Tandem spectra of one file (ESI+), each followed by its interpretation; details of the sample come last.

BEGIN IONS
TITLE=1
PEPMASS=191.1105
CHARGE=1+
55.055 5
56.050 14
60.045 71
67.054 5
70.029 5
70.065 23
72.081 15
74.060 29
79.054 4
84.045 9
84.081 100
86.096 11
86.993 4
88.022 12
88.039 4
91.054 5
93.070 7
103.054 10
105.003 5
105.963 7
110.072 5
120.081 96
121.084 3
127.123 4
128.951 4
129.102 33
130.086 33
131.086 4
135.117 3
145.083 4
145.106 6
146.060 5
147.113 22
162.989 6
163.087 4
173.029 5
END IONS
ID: Low-mass fragments fit 129.102 C6H13N2O+, 55.055 C4H7+. No confident formula. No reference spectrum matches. Observed at 31 s.

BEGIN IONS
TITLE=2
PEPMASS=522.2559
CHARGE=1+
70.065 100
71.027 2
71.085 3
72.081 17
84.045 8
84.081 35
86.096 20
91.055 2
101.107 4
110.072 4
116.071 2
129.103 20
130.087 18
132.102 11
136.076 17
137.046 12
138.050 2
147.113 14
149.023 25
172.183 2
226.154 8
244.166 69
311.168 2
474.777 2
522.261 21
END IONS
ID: C24H36N5O8+; most likely C12H16N2O4 as [2M+NH4]+. No structure assigned. This ion alone may not settle the call. Estimated probability 0.88. Observed at 35 s.
Fragment ions: 70.065: C4H8N+; 72.081: C4H10N+; 84.045: C4H6NO+; 84.081: C5H10N+; 86.096: C5H12N+; 101.107: C5H13N2+; 129.103: C6H13N2O+; 130.087: C6H12NO2+; 132.102: C6H14NO2+; 136.076: C8H10NO+; 137.046: C5H5N4O+; 147.113: C6H15N2O2+; 149.023: C8H5O3+; 226.154: C11H20N3O2+; 244.166: C11H22N3O3+; 522.261: precursor

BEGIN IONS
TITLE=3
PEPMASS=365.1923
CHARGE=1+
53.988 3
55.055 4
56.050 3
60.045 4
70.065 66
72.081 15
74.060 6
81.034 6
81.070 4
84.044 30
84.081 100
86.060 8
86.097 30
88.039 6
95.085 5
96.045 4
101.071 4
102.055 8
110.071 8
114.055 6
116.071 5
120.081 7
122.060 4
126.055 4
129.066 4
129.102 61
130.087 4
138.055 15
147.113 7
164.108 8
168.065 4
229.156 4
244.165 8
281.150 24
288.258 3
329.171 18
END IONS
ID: C15H29N2O8+; most likely C15H28N2O8 as [M+H]+. No structure assigned. This scan alone may not settle the call. Estimated probability 0.88. Observed at 47 s.
Fragment ions: 55.055: C4H7+; 60.045: C2H6NO+; 70.065: C4H8N+; 72.081: C4H10N+; 74.060: C3H8NO+; 81.034: C5H5O+; 84.044: C4H6NO+; 84.081: C5H10N+; 86.060: C4H8NO+; 86.097: C5H12N+; 88.039: C3H6NO2+; 95.085: C7H11+; 96.045: C5H6NO+; 101.071: C4H9N2O+; 102.055: C4H8NO2+; 114.055: C5H8NO2+; 116.071: C5H10NO2+; 120.081: C8H10N+; 126.055: C6H8NO2+; 129.102: C6H13N2O+; 130.087: C6H12NO2+; 138.055: C7H8NO2+; 147.113: C6H15N2O2+; 164.108: C10H14NO+; 281.150: C14H21N2O4+; 329.171: C15H25N2O6+

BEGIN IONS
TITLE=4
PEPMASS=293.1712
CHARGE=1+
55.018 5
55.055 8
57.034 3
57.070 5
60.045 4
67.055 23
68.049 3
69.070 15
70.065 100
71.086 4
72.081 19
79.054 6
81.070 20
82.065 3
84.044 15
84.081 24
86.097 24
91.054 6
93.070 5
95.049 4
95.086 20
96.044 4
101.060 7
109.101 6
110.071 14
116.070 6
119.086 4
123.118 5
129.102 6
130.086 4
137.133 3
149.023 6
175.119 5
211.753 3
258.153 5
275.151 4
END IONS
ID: Low-mass fragments fit 129.102 C6H13N2O+, 123.118 C9H15+, 116.070 C5H10NO2+, 110.071 C5H8N3+, 109.101 C8H13+, 101.060 C5H9O2+, 95.086 C7H11+, 93.070 C7H9+, 91.054 C7H7+, 86.097 C5H12N+, 84.081 C5H10N+, 84.044 C4H6NO+, 81.070 C6H9+, 79.054 C6H7+, 72.081 C4H10N+, 70.065 C4H8N+, 69.070 C5H9+, 67.055 C5H7+, 57.070 C4H9+, 55.055 C4H7+. Ranked ion formulas (unconfirmed): C12H25N2O6+ (95% of fragment height). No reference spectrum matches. Observed at 97 s.

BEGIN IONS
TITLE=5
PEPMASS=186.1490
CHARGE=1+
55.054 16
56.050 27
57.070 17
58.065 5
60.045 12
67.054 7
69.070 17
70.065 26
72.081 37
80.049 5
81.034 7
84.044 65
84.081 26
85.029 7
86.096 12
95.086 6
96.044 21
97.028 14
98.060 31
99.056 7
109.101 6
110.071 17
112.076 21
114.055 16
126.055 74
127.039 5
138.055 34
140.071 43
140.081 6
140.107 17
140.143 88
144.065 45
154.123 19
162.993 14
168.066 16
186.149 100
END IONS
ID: C10H20NO2+; most likely C10H19NO2 as [M+H]+. No structure assigned. Estimated probability 0.78. Observed at 219 s.
Fragment ions: 55.054: C4H7+; 56.050: C3H6N+; 57.070: C4H9+; 58.065: C3H8N+; 60.045: C2H6NO+; 67.054: C5H7+; 69.070: C5H9+; 70.065: C4H8N+; 72.081: C4H10N+; 80.049: C5H6N+; 81.034: C5H5O+; 84.044: C4H6NO+; 84.081: C5H10N+; 85.029: C4H5O2+; 86.096: C5H12N+; 95.086: C7H11+; 96.044: C5H6NO+; 97.028: C5H5O2+; 98.060: C5H8NO+; 109.101: C8H13+; 112.076: C6H10NO+; 114.055: C5H8NO2+; 140.107: C8H14NO+; 140.143: C9H18N+; 154.123: C9H16NO+; 186.149: precursor

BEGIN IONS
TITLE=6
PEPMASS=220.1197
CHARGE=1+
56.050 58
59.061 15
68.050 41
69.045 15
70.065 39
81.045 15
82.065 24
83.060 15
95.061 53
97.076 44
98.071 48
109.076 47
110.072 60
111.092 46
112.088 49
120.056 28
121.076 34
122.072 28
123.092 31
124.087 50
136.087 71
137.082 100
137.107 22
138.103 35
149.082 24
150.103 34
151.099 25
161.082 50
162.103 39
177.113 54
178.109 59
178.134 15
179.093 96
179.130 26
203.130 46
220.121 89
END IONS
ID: Best ion formula, uncertain: C10H14N5O+. Estimated probability 0.64. Observed at 322 s.
Fragment ions: 56.050: C3H6N+; 59.061: C2H7N2+; 68.050: C4H6N+; 69.045: C3H5N2+; 70.065: C4H8N+; 81.045: C4H5N2+; 82.065: C5H8N+; 83.060: C4H7N2+; 95.061: C5H7N2+; 97.076: C5H9N2+; 98.071: C4H8N3+; 109.076: C6H9N2+; 110.072: C5H8N3+; 111.092: C6H11N2+; 112.088: C5H10N3+; 120.056: C6H6N3+; 121.076: C7H9N2+; 122.072: C6H8N3+; 123.092: C7H11N2+; 124.087: C6H10N3+; 136.087: C7H10N3+; 137.082: C6H9N4+; 137.107: C8H13N2+; 138.103: C7H12N3+; 149.082: C7H9N4+; 150.103: C8H12N3+; 151.099: C7H11N4+; 161.082: C8H9N4+; 162.103: C9H12N3+; 178.109: C8H12N5+; 179.093: C8H11N4O+; 220.121: precursor

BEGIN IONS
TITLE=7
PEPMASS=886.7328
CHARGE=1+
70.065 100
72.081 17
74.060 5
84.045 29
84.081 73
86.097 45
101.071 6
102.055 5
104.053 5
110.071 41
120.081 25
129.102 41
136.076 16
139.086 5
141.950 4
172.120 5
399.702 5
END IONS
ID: Low-mass fragments fit 136.076 C8H10NO+, 129.102 C6H13N2O+, 120.081 C8H10N+, 110.071 C5H8N3+, 101.071 C4H9N2O+, 86.097 C5H12N+, 84.081 C5H10N+, 84.045 C4H6NO+, 72.081 C4H10N+, 70.065 C4H8N+. No confident formula. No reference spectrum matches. Observed at 370 s.

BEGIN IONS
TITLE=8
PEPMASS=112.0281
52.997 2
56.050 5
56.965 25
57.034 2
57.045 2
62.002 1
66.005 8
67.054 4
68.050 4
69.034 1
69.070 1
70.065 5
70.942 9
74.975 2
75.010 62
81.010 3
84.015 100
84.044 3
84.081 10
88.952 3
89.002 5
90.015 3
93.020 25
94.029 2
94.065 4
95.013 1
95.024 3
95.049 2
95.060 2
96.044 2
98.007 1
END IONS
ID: No confident formula. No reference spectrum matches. Observed at 448 s.

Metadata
Acquired on: Q Exactive
Run type: pooled QC
Method: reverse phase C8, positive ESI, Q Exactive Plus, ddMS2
Data set: Mice GIMap Large-Intestine Positive
Repository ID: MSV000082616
